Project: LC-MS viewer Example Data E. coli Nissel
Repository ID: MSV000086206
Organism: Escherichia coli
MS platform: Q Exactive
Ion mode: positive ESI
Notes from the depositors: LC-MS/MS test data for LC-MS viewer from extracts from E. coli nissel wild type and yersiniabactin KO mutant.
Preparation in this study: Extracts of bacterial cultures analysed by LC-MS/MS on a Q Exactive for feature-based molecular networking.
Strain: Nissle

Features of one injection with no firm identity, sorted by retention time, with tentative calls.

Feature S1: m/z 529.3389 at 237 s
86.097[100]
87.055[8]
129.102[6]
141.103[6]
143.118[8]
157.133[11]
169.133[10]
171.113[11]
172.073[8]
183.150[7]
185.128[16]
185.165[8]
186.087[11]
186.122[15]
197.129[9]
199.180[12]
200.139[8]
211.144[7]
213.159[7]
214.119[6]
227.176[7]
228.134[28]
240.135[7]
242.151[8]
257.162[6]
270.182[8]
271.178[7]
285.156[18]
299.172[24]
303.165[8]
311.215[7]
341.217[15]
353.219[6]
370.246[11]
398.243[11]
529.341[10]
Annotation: Ion formula probably C29H45N4O5+.
Peak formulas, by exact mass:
- 529.341 precursor
- 398.243 C23H32N3O3+ (loss of C6H13NO2)
- 370.246 C19H34N2O5+•
- 353.219 C17H29N4O4+ (loss of C12H16O)
- 341.217 C16H29N4O4+ (loss of C13H16O)
- 303.165 C12H23N4O5+
- 299.172 C13H23N4O4+
- 285.156 C12H21N4O4+
- 270.182 C13H24N3O3+
- 242.151 C11H20N3O3+
- 240.135 C11H18N3O3+
- 228.134 C10H18N3O3+
- 227.176 C12H23N2O2+
- 214.119 C9H16N3O3+
- 213.159 C11H21N2O2+
- 211.144 C11H19N2O2+
- 200.139 C9H18N3O2+
- 199.180 C11H23N2O+
- 197.129 C10H17N2O2+
- 186.087 C7H12N3O3+
- 185.165 C10H21N2O+
- 185.128 C9H17N2O2+
- 183.150 C10H19N2O+
- 172.073 C6H10N3O3+
- 171.113 C8H15N2O2+
- 169.133 C9H17N2O+
- 157.133 C8H17N2O+
- 143.118 C7H15N2O+
- 141.103 C7H13N2O+
- 129.102 C6H13N2O+
- 87.055 C3H7N2O+
- 86.097 C5H12N+

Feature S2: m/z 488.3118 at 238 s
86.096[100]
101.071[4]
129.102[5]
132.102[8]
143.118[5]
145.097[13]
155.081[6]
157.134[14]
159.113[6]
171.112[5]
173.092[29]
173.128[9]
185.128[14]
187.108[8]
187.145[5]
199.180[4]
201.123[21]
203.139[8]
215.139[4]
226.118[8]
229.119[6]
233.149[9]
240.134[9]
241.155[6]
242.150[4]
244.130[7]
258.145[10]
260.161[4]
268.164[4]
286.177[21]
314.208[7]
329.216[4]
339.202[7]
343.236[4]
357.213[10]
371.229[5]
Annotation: Formula candidates: C27H42N3O5+ (score 0.83, explains 92%). Top candidate: [M+H]+ of C27H41N3O5. Under C27H42N3O5+: fragment formulas: 314.208 C15H28N3O4+, 286.177 C13H24N3O4+, 260.161 C11H22N3O4+, 258.145 C11H20N3O4+, 244.130 C10H18N3O4+, 241.155 C12H21N2O3+, 240.134 C11H18N3O3+, 233.149 C10H21N2O4+, 229.119 C10H17N2O4+, 226.118 C10H16N3O3+, 203.139 C9H19N2O3+, 201.123 C9H17N2O3+, 199.180 C11H23N2O+, 187.145 C9H19N2O2+, 187.108 C8H15N2O3+, 185.128 C9H17N2O2+, 173.128 C8H17N2O2+, 173.092 C7H13N2O3+, 171.112 C8H15N2O2+, 159.113 C7H15N2O2+, 157.134 C8H17N2O+, 155.081 C7H11N2O2+, 145.097 C6H13N2O2+, 143.118 C7H15N2O+, 132.102 C6H14NO2+, 129.102 C6H13N2O+, 101.071 C4H9N2O+, 86.096 C5H12N+. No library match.

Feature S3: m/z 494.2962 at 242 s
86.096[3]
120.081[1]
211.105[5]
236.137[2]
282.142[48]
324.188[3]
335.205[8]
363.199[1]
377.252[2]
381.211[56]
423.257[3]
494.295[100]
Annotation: C22H41N5NaO6+; most likely C22H41N5O6 as [M+Na]+. No structure assigned. Likely class: Polypeptides. This ion alone may not settle the call.
Peak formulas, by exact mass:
- 494.295 precursor
- 423.257 C19H36N4NaO5+ (loss of C3H5NO)
- 381.211 C16H30N4NaO5+ (loss of C6H11NO)
- 335.205 C15H28N4NaO3+ (loss of C7H13NO3)
- 324.188 C11H26N5O6+ (loss of C11H15Na)
- 282.142 C11H21N3NaO4+
- 236.137 C10H19N3NaO2+
- 211.105 C8H16N2NaO3+
- 86.096 C5H12N+

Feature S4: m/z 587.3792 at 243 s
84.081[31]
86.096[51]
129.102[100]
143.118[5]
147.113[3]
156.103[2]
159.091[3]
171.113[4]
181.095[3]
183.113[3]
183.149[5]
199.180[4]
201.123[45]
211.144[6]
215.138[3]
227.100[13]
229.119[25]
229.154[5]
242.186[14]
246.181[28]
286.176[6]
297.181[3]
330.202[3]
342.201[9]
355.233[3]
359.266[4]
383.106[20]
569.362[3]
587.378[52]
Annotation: Low-mass fragments fit 129.102 C6H13N2O+, 86.096 C5H12N+, 84.081 C5H10N+. Possible markers: 86.096 (leucine or isoleucine immonium), 84.081 (lysine or pipecolate immonium). No formula scored well. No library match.

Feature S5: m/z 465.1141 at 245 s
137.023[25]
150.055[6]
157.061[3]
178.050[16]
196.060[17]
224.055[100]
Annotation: Tentatively 2,3-dihydroxy-N-benzoylserine dimer, O=C(NC(COC(=O)C(CO)NC(=O)c1cccc(O)c1O)C(=O)O)c1cccc(O)c1O (C20H20N2O11, [M+H]+).
Candidates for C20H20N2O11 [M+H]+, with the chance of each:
- 0.58 2,3-dihydroxy-N-benzoylserine dimer, O=C(NC(COC(=O)C(CO)NC(=O)c1cccc(O)c1O)C(=O)O)c1cccc(O)c1O
- 0.42 not listed
Peak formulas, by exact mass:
- 224.055 C10H10NO5+
- 196.060 C9H10NO4+
- 178.050 C9H8NO3+
- 150.055 C8H8NO2+
- 137.023 C7H5O3+

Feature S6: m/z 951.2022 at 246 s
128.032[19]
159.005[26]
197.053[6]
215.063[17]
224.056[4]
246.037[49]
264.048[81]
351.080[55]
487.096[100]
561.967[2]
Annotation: Tentatively 2,3-dihydroxy-N-benzoylserine dimer, O=C(NC(COC(=O)C(CO)NC(=O)c1cccc(O)c1O)C(=O)O)c1cccc(O)c1O (C20H20N2O11, [2M+Na]+). This ion alone may not settle the call.
Peak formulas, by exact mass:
- 264.048 C10H11NNaO6+
- 246.037 C10H9NNaO5+
- 224.056 C10H10NO5+
- 197.053 C6H10N2NaO4+
- 159.005 C7H4NaO3+
- 128.032 C3H7NNaO3+

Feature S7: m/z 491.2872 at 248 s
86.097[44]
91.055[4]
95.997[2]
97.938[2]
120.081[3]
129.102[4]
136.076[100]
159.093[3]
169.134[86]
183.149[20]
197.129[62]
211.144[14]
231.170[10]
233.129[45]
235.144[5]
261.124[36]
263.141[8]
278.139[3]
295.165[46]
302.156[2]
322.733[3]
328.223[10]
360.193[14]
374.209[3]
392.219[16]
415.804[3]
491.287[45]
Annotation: C25H39N4O6+; most likely C25H38N4O6 as [M+H]+. No structure assigned.
Peak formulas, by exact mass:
- 491.287 precursor
- 392.219 C20H30N3O5+ (loss of C5H9NO)
- 360.193 C19H26N3O4+ (loss of C6H13NO2)
- 328.223 C16H30N3O4+ (loss of C9H9NO2)
- 295.165 C15H23N2O4+ (loss of C10H16N2O2)
- 261.124 C14H17N2O3+
- 235.144 C13H19N2O2+
- 233.129 C13H17N2O2+
- 231.170 C11H23N2O3+
- 211.144 C11H19N2O2+
- 197.129 C10H17N2O2+
- 183.149 C10H19N2O+
- 169.134 C9H17N2O+
- 136.076 C8H10NO+
- 129.102 C6H13N2O+
- 86.097 C5H12N+

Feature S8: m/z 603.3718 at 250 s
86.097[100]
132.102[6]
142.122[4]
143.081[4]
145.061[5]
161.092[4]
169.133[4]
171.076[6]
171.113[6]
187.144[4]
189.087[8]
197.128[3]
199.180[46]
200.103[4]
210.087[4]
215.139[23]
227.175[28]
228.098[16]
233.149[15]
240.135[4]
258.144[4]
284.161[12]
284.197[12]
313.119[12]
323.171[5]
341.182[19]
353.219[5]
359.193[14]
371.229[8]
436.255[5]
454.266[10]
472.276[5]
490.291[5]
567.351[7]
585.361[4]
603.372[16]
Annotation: C27H51N6O9+; most likely C27H50N6O9 as [M+H]+. No structure assigned.
Peak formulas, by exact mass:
- 603.372 precursor
- 567.351 C27H47N6O7+ (loss of 2 H2O)
- 490.291 C26H40N3O6+ (loss of CH11N3O3)
- 472.276 C21H38N5O7+ (loss of C6H13NO2)
- 454.266 C21H36N5O6+ (loss of C6H15NO3)
- 436.255 C20H38NO9+ (loss of C7H13N5)
- 359.193 C15H27N4O6+
- 353.219 C17H29N4O4+
- 284.197 C14H26N3O3+
- 284.161 C13H22N3O4+
- 258.144 C11H20N3O4+
- 233.149 C10H21N2O4+
- 228.098 C9H14N3O4+
- 227.175 C12H23N2O2+
- 215.139 C10H19N2O3+
- 199.180 C11H23N2O+
- 189.087 C7H13N2O4+
- 171.113 C8H15N2O2+
- 171.076 C7H11N2O3+
- 169.133 C9H17N2O+
- 161.092 C6H13N2O3+
- 145.061 C5H9N2O3+
- 132.102 C6H14NO2+
- 86.097 C5H12N+

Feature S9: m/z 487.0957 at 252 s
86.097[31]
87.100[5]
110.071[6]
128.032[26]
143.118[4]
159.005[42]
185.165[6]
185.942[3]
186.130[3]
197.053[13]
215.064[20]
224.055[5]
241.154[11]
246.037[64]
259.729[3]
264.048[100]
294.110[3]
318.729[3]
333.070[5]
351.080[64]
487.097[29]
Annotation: [M+Na]+ of C20H20N2O11, probably 2,3-dihydroxy-N-benzoylserine dimer, O=C(NC(COC(=O)C(CO)NC(=O)c1cccc(O)c1O)C(=O)O)c1cccc(O)c1O.
Candidates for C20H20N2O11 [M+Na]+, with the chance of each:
- 0.73 2,3-dihydroxy-N-benzoylserine dimer, O=C(NC(COC(=O)C(CO)NC(=O)c1cccc(O)c1O)C(=O)O)c1cccc(O)c1O
- 0.27 not listed
Peak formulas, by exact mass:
- 487.097 precursor
- 351.080 C13H16N2NaO8+ (loss of C7H4O3)
- 333.070 C13H14N2NaO7+ (loss of C7H6O4)
- 264.048 C10H11NNaO6+
- 246.037 C10H9NNaO5+
- 224.055 C10H10NO5+
- 215.064 C6H12N2NaO5+
- 197.053 C6H10N2NaO4+
- 159.005 C7H4NaO3+
- 128.032 C3H7NNaO3+
- 86.097 C5H12N+

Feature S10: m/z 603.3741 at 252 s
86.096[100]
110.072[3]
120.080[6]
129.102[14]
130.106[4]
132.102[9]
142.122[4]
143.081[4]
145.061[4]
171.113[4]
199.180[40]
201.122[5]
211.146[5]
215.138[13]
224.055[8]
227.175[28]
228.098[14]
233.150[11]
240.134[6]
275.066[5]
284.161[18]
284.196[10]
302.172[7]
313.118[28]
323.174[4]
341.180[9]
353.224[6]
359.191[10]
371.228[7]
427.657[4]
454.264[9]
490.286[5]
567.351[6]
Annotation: C27H51N6O9+; most likely C27H50N6O9 as [M+H]+. No structure assigned.
Peak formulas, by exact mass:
- 567.351 C27H47N6O7+ (loss of 2 H2O)
- 490.286 C21H40N5O8+ (loss of C6H11NO)
- 341.180 C14H29O9+
- 302.172 C13H24N3O5+
- 284.196 C14H26N3O3+
- 284.161 C13H22N3O4+
- 275.066 C13H11N2O5+
- 240.134 C11H18N3O3+
- 233.150 C10H21N2O4+
- 228.098 C9H14N3O4+
- 227.175 C12H23N2O2+
- 224.055 C10H10NO5+
- 215.138 C10H19N2O3+
- 199.180 C11H23N2O+
- 171.113 C8H15N2O2+
- 132.102 C6H14NO2+
- 129.102 C6H13N2O+
- 120.080 C8H10N+
- 86.096 C5H12N+

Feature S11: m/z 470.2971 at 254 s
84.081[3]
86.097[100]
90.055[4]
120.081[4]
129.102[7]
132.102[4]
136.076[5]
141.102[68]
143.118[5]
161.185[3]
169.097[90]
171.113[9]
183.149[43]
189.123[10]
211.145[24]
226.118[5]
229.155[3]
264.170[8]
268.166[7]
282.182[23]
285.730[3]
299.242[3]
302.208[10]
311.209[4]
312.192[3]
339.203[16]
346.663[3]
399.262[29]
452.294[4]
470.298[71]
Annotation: Ion formula probably C22H40N5O6+.
Peak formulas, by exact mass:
- 470.298 precursor
- 339.203 C16H27N4O4+ (loss of C6H13NO2)
- 311.209 C15H27N4O3+ (loss of C7H13NO3)
- 302.208 C14H28N3O4+ (loss of C8H12N2O2)
- 282.182 C14H24N3O3+ (loss of C8H16N2O3)
- 268.166 C13H22N3O3+
- 264.170 C14H22N3O2+
- 226.118 C10H16N3O3+
- 211.145 C11H19N2O2+
- 189.123 C8H17N2O3+
- 183.149 C10H19N2O+
- 171.113 C8H15N2O2+
- 169.097 C8H13N2O2+
- 143.118 C7H15N2O+
- 141.102 C7H13N2O+
- 136.076 C8H10NO+
- 132.102 C6H14NO2+
- 129.102 C6H13N2O+
- 120.081 C8H10N+
- 86.097 C5H12N+

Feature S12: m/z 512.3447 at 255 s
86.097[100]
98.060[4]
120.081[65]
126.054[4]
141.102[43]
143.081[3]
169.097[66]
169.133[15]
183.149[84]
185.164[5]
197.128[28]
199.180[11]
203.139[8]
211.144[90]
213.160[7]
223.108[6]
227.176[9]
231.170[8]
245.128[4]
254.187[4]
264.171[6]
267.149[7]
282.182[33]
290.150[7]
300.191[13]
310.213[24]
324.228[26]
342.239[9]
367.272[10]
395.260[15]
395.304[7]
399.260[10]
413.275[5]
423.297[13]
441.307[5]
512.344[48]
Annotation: C25H46N5O6+; most likely C25H45N5O6 as [M+H]+. No structure assigned.
Peak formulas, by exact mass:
- 512.344 precursor
- 441.307 C22H41N4O5+ (loss of C3H5NO)
- 423.297 C22H39N4O4+ (loss of C3H7NO2)
- 413.275 C20H37N4O5+ (loss of C5H9NO)
- 399.260 C19H35N4O5+ (loss of C6H11NO)
- 342.239 C17H32N3O4+ (loss of C8H14N2O2)
- 324.228 C17H30N3O3+ (loss of C8H16N2O3)
- 310.213 C16H28N3O3+
- 300.191 C14H26N3O4+
- 282.182 C14H24N3O3+
- 267.149 C17H19N2O+
- 264.171 C14H22N3O2+
- 245.128 C14H17N2O2+
- 231.170 C11H23N2O3+
- 227.176 C12H23N2O2+
- 223.108 C11H15N2O3+
- 213.160 C11H21N2O2+
- 211.144 C11H19N2O2+
- 203.139 C9H19N2O3+
- 199.180 C11H23N2O+
- 197.128 C10H17N2O2+
- 185.164 C10H21N2O+
- 183.149 C10H19N2O+
- 169.133 C9H17N2O+
- 169.097 C8H13N2O2+
- 141.102 C7H13N2O+
- 120.081 C8H10N+
- 86.097 C5H12N+

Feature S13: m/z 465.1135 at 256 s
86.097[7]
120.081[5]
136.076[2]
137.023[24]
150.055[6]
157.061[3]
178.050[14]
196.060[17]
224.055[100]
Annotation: Tentatively 2,3-dihydroxy-N-benzoylserine dimer, O=C(NC(COC(=O)C(CO)NC(=O)c1cccc(O)c1O)C(=O)O)c1cccc(O)c1O (C20H20N2O11, [M+H]+).
Candidates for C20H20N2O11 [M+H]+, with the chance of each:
- 0.58 2,3-dihydroxy-N-benzoylserine dimer, O=C(NC(COC(=O)C(CO)NC(=O)c1cccc(O)c1O)C(=O)O)c1cccc(O)c1O
- 0.42 not listed
Peak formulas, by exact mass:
- 224.055 C10H10NO5+
- 196.060 C9H10NO4+
- 178.050 C9H8NO3+
- 150.055 C8H8NO2+
- 137.023 C7H5O3+
- 120.081 C8H10N+
- 86.097 C5H12N+

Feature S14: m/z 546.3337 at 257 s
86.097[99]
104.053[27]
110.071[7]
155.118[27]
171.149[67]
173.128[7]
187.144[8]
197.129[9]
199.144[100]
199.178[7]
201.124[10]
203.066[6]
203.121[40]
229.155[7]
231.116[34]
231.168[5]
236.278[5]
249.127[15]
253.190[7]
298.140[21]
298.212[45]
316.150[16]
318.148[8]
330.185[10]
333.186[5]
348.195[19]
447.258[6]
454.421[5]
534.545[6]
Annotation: Low-mass fragments fit 171.149 C9H19N2O+, 155.118 C8H15N2O+, 110.071 C5H8N3+, 86.097 C5H12N+. Possible markers: 86.097 (leucine or isoleucine immonium). No formula scored well. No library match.

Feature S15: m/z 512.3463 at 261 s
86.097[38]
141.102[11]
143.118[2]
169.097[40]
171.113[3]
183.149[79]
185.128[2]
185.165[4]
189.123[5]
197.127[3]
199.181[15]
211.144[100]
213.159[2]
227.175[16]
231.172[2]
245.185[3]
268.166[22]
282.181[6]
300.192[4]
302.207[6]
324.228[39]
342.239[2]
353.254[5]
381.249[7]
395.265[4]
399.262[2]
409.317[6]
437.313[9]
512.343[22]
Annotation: C25H46N5O6+; most likely C25H45N5O6 as [M+H]+. No structure assigned.
Peak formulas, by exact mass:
- 512.343 precursor
- 437.313 C23H41N4O4+ (loss of C2H5NO2)
- 409.317 C22H41N4O3+ (loss of C3H5NO3)
- 395.265 C20H35N4O4+ (loss of C5H11NO2)
- 381.249 C19H33N4O4+ (loss of C6H13NO2)
- 353.254 C18H33N4O3+ (loss of C7H13NO3)
- 324.228 C17H30N3O3+ (loss of C8H16N2O3)
- 302.207 C14H28N3O4+
- 300.192 C14H26N3O4+
- 282.181 C14H24N3O3+
- 268.166 C13H22N3O3+
- 227.175 C12H23N2O2+
- 211.144 C11H19N2O2+
- 199.181 C11H23N2O+
- 189.123 C8H17N2O3+
- 185.165 C10H21N2O+
- 183.149 C10H19N2O+
- 169.097 C8H13N2O2+
- 141.102 C7H13N2O+
- 86.097 C5H12N+

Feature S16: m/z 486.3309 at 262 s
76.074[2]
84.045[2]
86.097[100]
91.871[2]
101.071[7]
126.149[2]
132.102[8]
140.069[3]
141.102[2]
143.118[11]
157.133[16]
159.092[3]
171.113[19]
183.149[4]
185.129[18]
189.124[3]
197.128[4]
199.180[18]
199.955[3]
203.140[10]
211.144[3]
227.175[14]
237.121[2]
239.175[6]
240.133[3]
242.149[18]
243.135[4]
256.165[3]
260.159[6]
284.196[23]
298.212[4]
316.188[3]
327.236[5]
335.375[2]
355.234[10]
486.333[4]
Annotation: C23H44N5O6+; most likely C23H43N5O6 as [M+H]+. No structure assigned.
Peak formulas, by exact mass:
- 486.333 precursor
- 355.234 C17H31N4O4+ (loss of C6H13NO2)
- 298.212 C15H28N3O3+ (loss of C8H16N2O3)
- 284.196 C14H26N3O3+
- 243.135 C11H19N2O4+
- 242.149 C11H20N3O3+
- 239.175 C13H23N2O2+
- 227.175 C12H23N2O2+
- 203.140 C9H19N2O3+
- 199.180 C11H23N2O+
- 197.128 C10H17N2O2+
- 185.129 C9H17N2O2+
- 183.149 C10H19N2O+
- 171.113 C8H15N2O2+
- 157.133 C8H17N2O+
- 143.118 C7H15N2O+
- 132.102 C6H14NO2+
- 101.071 C4H9N2O+
- 86.097 C5H12N+
